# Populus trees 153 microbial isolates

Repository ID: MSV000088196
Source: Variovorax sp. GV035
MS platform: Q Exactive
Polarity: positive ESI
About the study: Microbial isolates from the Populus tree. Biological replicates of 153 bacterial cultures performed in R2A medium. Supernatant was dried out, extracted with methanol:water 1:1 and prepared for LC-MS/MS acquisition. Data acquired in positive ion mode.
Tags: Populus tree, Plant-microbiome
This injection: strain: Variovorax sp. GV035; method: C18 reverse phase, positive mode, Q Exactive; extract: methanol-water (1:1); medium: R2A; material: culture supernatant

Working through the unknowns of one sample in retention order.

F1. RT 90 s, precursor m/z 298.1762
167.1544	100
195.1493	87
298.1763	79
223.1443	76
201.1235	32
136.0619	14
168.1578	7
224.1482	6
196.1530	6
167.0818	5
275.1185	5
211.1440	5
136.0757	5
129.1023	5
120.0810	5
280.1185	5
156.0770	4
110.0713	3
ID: Tentative composition C14H24N3O4+.
Peak assignments: 298.1763 C14H24N3O4+ (precursor); 223.1443 C12H19N2O2+ loss of C2H5NO2; 211.1440 C11H19N2O2+ loss of C3H5NO2; 201.1235 C9H17N2O3+ loss of C5H7NO; 195.1493 C11H19N2O+; 167.1544 C10H19N2+; 167.0818 C8H11N2O2+; 136.0757 C8H10NO+

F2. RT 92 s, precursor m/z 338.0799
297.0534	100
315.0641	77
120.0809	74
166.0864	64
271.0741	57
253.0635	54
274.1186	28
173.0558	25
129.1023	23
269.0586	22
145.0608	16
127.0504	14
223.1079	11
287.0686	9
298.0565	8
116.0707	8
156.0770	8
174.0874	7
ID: By mass alone: 174.0874 C6H12N3O3+, 173.0558 C6H9N2O4+, 156.0770 C6H10N3O2+, 145.0608 C5H9N2O3+, 127.0504 C5H7N2O2+, 116.0707 C5H10NO2+.

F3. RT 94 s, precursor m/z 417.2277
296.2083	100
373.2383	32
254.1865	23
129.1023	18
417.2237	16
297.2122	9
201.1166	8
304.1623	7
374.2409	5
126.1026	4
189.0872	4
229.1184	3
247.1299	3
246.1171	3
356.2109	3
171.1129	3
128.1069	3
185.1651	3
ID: Mass differences fit CO2 to 373.2383.

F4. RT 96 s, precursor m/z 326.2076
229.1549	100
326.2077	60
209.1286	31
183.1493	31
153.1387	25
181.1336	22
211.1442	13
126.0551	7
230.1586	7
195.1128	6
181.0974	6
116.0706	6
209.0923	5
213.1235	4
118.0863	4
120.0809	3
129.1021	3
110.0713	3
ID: [M+H]+ of C16H27N3O4; a weak lead is Pro-Pro-Ile, CCC(C)C(NC(=O)C1CCCN1C(=O)C1CCCN1)C(=O)O or something close to it. Class: Polypeptides.
Peak assignments: 326.2077 C16H28N3O4+ (precursor); 229.1549 C11H21N2O3+ loss of C5H7NO; 213.1235 C10H17N2O3+; 211.1442 C11H19N2O2+; 209.1286 C11H17N2O2+; 209.0923 C10H13N2O3+; 195.1128 C10H15N2O2+; 183.1493 C10H19N2O+; 181.1336 C10H17N2O+; 181.0974 C9H13N2O2+; 153.1387 C9H17N2+; 126.0551 C6H8NO2+; 116.0706 C5H10NO2+
Chance of each structure for C16H27N3O4 [M+H]+: Pro-Ile-Pro, CCC(C)C(NC(=O)C1CCCN1)C(=O)N1CCCC1C(=O)O: 20%; Pro-Pro-Ile, CCC(C)C(NC(=O)C1CCCN1C(=O)C1CCCN1)C(=O)O: 11%; Pro-Leu-Pro, CC(C)CC(NC(=O)C1CCCN1)C(=O)N1CCCC1C(=O)O: 8%; Pro-Pro-Leu, CC(C)CC(NC(=O)C1CCCN1C(=O)C1CCCN1)C(=O)O: 5%; not listed: 56%

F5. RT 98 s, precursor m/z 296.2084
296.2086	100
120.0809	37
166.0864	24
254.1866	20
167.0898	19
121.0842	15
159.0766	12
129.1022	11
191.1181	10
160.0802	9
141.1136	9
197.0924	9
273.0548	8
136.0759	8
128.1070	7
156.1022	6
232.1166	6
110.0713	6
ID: Candidate ion formulas, none certain: C14H26N5O2+ 0.62. Top candidate: [M+H]+ of C14H25N5O2. If C14H26N5O2+: peaks explained: 254.1866 C13H24N3O2+, 191.1181 C11H15N2O+, 166.0864 C9H12NO2+, 156.1022 C8H14NO2+, 141.1136 C6H13N4+, 136.0759 C8H10NO+, 128.1070 C7H14NO+, 110.0713 C5H8N3+.

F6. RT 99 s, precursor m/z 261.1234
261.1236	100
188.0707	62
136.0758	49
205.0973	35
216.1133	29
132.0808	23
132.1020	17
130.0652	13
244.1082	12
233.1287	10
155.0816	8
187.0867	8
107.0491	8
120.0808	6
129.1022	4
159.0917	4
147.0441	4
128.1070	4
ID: [M+H]+ of C14H16N2O3; a weak lead is cyclo(tyrosyl-prolyl), O=C1NC(Cc2ccc(O)cc2)C(=O)N2CCCC12 or something close to it.
Peak assignments: 261.1236 C14H17N2O3+ (precursor); 233.1287 C13H17N2O2+ loss of CO; 205.0973 C11H13N2O2+ loss of C3H4O; 188.0707 C11H10NO2+ loss of C3H7NO; 187.0867 C11H11N2O+ loss of C3H6O2; 159.0917 C10H11N2+; 155.0816 C7H11N2O2+; 147.0441 C9H7O2+; 136.0758 C8H10NO+; 132.0808 C9H10N+; 130.0652 C9H8N+; 107.0491 C7H7O+

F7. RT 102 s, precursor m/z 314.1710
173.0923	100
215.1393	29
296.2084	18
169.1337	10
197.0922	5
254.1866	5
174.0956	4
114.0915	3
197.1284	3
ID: Ion C14H24N3O5+, likely [M+H]+ of C14H23N3O5; structure open. This scan alone may not settle the call.
Peak assignments: 215.1393 C10H19N2O3+ loss of C4H5NO2; 197.0922 C9H13N2O3+; 173.0923 C7H13N2O3+; 169.1337 C9H17N2O+
Chance of each structure for C14H23N3O5 [M+H]+: CC(=O)NCC(=O)N1CCCC1C(=O)NC(C(=O)O)C(C)C (in silico): 11%; not listed: 89%

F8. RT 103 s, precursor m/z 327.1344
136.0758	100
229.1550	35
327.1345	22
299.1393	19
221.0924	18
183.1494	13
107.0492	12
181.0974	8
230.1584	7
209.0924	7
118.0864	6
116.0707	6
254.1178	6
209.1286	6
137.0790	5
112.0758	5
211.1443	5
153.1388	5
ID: [M+H]+ of C18H18N2O4; a weak lead is O=C1NC(Cc2ccc(O)cc2)C(=O)NC1Cc1ccc(O)cc1 or something close to it.
Peak assignments: 327.1345 C18H19N2O4+ (precursor); 299.1393 C17H19N2O3+ loss of CO; 254.1178 C16H16NO2+ loss of C2H3NO2; 221.0924 C11H13N2O3+; 209.0924 C10H13N2O3+; 181.0974 C9H13N2O2+; 136.0758 C8H10NO+; 118.0864 C5H12NO2+; 116.0707 C5H10NO2+; 112.0758 C6H10NO+; 107.0492 C7H7O+
Chance of each structure for C18H18N2O4 [M+H]+: O=C1NC(Cc2ccc(O)cc2)C(=O)NC1Cc1ccc(O)cc1: 66%; not listed: 34%

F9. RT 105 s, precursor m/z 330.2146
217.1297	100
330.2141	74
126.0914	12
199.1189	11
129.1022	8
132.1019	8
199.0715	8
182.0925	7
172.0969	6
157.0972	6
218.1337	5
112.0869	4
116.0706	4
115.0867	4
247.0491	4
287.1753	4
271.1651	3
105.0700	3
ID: Tentative composition C14H28N5O4+.
Peak assignments: 330.2141 C14H28N5O4+ (precursor); 217.1297 C8H17N4O3+; 199.1189 C8H15N4O2+; 199.0715 C8H11N2O4+; 182.0925 C8H12N3O2+; 172.0969 C8H14NO3+; 157.0972 C7H13N2O2+; 132.1019 C6H14NO2+; 126.0914 C7H12NO+; 116.0706 C5H10NO2+; 112.0869 C5H10N3+

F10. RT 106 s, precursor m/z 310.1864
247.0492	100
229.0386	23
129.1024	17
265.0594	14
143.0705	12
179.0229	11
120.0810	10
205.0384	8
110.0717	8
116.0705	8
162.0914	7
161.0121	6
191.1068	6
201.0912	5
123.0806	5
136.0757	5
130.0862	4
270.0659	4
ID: By mass alone: 116.0705 C5H10NO2+, 110.0717 C5H8N3+.

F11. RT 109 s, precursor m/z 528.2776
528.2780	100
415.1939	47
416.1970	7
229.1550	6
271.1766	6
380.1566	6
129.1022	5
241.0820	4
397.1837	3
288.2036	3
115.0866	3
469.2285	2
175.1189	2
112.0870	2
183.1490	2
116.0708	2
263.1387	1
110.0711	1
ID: Ion C22H38N7O8+, likely [M+H]+ of C22H37N7O8; structure open.
Peak assignments: 528.2780 C22H38N7O8+ (precursor); 415.1939 C16H27N6O7+; 397.1837 C16H25N6O6+; 380.1566 C16H22N5O6+; 288.2036 C12H26N5O3+; 271.1766 C12H23N4O3+; 241.0820 C10H13N2O5+; 229.1550 C11H21N2O3+; 115.0866 C5H11N2O+

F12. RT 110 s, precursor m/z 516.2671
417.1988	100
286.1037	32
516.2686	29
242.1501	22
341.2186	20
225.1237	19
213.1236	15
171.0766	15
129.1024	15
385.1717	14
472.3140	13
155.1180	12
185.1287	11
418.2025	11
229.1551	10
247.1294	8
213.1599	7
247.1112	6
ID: Tentative composition C22H38N5O9+. This ion alone may not settle the call.
Peak assignments: 516.2686 C22H38N5O9+ (precursor); 417.1988 C17H29N4O8+ loss of C5H9NO; 385.1717 C16H25N4O7+; 286.1037 C11H16N3O6+; 247.1294 C10H19N2O5+; 247.1112 C18H15O+; 242.1501 C11H20N3O3+; 229.1551 C11H21N2O3+; 225.1237 C11H17N2O3+; 213.1599 C11H21N2O2+; 213.1236 C10H17N2O3+; 185.1287 C9H17N2O2+; 171.0766 C7H11N2O3+; 155.1180 C8H15N2O+

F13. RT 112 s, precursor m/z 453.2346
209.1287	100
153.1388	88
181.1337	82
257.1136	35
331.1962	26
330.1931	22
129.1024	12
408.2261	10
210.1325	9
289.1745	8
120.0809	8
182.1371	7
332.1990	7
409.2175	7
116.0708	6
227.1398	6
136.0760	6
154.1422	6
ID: Ion C21H33N4O7+, likely [M+H]+ of C21H32N4O7; structure open.
Peak assignments: 330.1931 C19H26N2O3+•; 257.1136 C11H17N2O5+; 227.1398 C11H19N2O3+; 209.1287 C11H17N2O2+; 181.1337 C10H17N2O+; 153.1388 C9H17N2+; 136.0760 C8H10NO+; 116.0708 C5H10NO2+

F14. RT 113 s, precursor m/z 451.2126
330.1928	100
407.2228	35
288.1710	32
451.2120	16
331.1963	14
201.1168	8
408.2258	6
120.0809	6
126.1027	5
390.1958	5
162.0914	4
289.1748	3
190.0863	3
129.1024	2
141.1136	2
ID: Mass differences fit CO2 to 407.2228.

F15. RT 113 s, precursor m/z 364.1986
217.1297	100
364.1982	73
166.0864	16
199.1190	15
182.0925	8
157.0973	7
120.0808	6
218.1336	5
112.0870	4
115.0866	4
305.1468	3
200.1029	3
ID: [M+H]+ of C17H25N5O4; a weak lead is CC(=O)NC(CCCN=C(N)N)C(=O)NC(Cc1ccccc1)C(=O)O or something close to it. Class: Polypeptides.
Peak assignments: 364.1982 C17H26N5O4+ (precursor); 217.1297 C8H17N4O3+; 199.1190 C8H15N4O2+; 182.0925 C8H12N3O2+; 166.0864 C9H12NO2+; 157.0973 C7H13N2O2+; 112.0870 C5H10N3+
Chance of each structure for C17H25N5O4 [M+H]+: CC(=O)NC(CCCN=C(N)N)C(=O)NC(Cc1ccccc1)C(=O)O: 41%; not listed: 59%

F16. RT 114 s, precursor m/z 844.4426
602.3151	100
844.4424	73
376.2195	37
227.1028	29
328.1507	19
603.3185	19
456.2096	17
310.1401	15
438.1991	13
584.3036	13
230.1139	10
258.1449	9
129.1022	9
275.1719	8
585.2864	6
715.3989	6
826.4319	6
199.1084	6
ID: Tentative composition C36H62N9O14+.
Peak assignments: 844.4424 C36H62N9O14+ (precursor); 826.4319 C36H60N9O13+ loss of H2O; 715.3989 C31H55N8O11+; 258.1449 C11H20N3O4+; 230.1139 C9H16N3O4+; 227.1028 C10H15N2O4+; 199.1084 C9H15N2O3+

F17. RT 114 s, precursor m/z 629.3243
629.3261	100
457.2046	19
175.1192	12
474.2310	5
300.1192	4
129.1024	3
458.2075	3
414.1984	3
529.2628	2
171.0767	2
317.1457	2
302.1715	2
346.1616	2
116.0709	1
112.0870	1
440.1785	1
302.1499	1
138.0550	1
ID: By mass alone: 171.0767 C7H11N2O3+, 138.0550 C7H8NO2+, 116.0709 C5H10NO2+, 112.0870 C5H10N3+.

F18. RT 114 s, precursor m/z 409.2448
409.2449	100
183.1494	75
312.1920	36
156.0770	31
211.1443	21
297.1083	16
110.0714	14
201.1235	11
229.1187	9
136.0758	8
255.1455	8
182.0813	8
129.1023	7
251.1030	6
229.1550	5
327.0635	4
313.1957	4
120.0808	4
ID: Ion C20H33N4O5+, likely [M+H]+ of C20H32N4O5; structure open.
Peak assignments: 409.2449 C20H33N4O5+ (precursor); 312.1920 C15H26N3O4+ loss of C5H7NO; 255.1455 C11H19N4O3+; 251.1030 C12H15N2O4+; 229.1550 C11H21N2O3+; 229.1187 C10H17N2O4+; 211.1443 C11H19N2O2+; 201.1235 C9H17N2O3+; 183.1494 C10H19N2O+; 182.0813 C9H12NO3+; 156.0770 C6H10N3O2+; 136.0758 C8H10NO+; 110.0714 C5H8N3+

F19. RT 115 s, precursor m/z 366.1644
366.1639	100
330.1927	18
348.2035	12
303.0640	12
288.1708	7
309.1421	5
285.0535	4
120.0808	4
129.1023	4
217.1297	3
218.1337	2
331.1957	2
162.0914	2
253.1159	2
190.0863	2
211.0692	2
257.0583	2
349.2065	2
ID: Not annotated.

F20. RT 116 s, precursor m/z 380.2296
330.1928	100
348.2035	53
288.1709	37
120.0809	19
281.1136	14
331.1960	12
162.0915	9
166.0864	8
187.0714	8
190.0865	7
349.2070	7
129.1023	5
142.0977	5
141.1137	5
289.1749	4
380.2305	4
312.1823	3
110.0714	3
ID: Mass differences fit CH4O to 348.2035. By mass alone: 142.0977 C6H12N3O+. Candidate ion formulas, none certain: C18H30N5O4+ 0.28.

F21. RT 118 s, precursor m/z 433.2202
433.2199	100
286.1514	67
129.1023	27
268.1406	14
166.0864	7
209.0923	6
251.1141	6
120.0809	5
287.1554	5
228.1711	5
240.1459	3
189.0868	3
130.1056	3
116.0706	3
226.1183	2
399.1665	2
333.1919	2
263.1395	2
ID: Ion C20H29N6O5+, likely [M+H]+ of C20H28N6O5; structure open.
Peak assignments: 433.2199 C20H29N6O5+ (precursor); 286.1514 C11H20N5O4+; 268.1406 C11H18N5O3+; 251.1141 C11H15N4O3+; 240.1459 C10H18N5O2+; 228.1711 C11H22N3O2+; 209.0923 C10H13N2O3+; 189.0868 C7H13N2O4+; 166.0864 C9H12NO2+

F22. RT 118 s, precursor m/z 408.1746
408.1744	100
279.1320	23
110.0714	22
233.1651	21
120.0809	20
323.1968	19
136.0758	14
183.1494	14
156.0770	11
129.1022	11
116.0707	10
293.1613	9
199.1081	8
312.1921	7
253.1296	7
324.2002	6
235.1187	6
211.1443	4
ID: Tentative composition C17H27N3NaO7+. This ion alone may not settle the call.
Peak assignments: 408.1744 C17H27N3NaO7+ (precursor); 312.1921 C15H26N3O4+ loss of C2HNaO3; 293.1613 C16H23NO4+•; 279.1320 C12H20N2NaO4+; 235.1187 C10H19O6+; 233.1651 C14H21N2O+; 211.1443 C11H19N2O2+; 199.1081 C9H15N2O3+; 183.1494 C10H19N2O+; 156.0770 C6H10N3O2+; 136.0758 C8H10NO+; 116.0707 C5H10NO2+; 110.0714 C5H8N3+

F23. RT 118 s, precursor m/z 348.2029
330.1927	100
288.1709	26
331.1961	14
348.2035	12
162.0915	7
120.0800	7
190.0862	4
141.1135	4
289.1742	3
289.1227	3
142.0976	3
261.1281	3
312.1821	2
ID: Mass differences fit H2O to 330.1927.

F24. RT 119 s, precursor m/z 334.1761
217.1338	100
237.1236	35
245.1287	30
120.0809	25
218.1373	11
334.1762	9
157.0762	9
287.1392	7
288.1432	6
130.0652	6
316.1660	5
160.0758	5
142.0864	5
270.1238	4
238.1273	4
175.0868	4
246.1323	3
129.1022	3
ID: [M+H]+ of C17H23N3O4; a weak lead is Pro-Phe-Ala, CC(NC(=O)C(Cc1ccccc1)NC(=O)C1CCCN1)C(=O)O or something close to it. Class: Polypeptides.
Peak assignments: 334.1762 C17H24N3O4+ (precursor); 316.1660 C17H22N3O3+ loss of H2O; 287.1392 C16H19N2O3+ loss of CH5NO; 245.1287 C14H17N2O2+ loss of C3H7NO2; 237.1236 C12H17N2O3+ loss of C5H7NO; 217.1338 C13H17N2O+; 160.0758 C10H10NO+; 157.0762 C10H9N2+; 142.0864 C7H12NO2+; 130.0652 C9H8N+
Chance of each structure for C17H23N3O4 [M+H]+: Pro-Phe-Ala, CC(NC(=O)C(Cc1ccccc1)NC(=O)C1CCCN1)C(=O)O: 37%; not listed: 63%

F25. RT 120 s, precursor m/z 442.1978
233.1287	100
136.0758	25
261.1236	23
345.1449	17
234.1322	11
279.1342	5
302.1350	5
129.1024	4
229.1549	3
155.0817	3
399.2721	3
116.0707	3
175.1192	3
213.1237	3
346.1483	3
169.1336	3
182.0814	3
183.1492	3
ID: [M+H]+ of C23H27N3O6; a weak lead is Pro-Tyr-Tyr, O=C(O)C(Cc1ccc(O)cc1)NC(=O)C(Cc1ccc(O)cc1)NC(=O)C1CCCN1 or something close to it. Class: Polypeptides.
Peak assignments: 345.1449 C18H21N2O5+ loss of C5H7NO; 302.1350 C12H20N3O6+; 279.1342 C14H19N2O4+; 261.1236 C14H17N2O3+; 233.1287 C13H17N2O2+; 136.0758 C8H10NO+
Chance of each structure for C23H27N3O6 [M+H]+: Pro-Tyr-Tyr, O=C(O)C(Cc1ccc(O)cc1)NC(=O)C(Cc1ccc(O)cc1)NC(=O)C1CCCN1: 38%; not listed: 62%
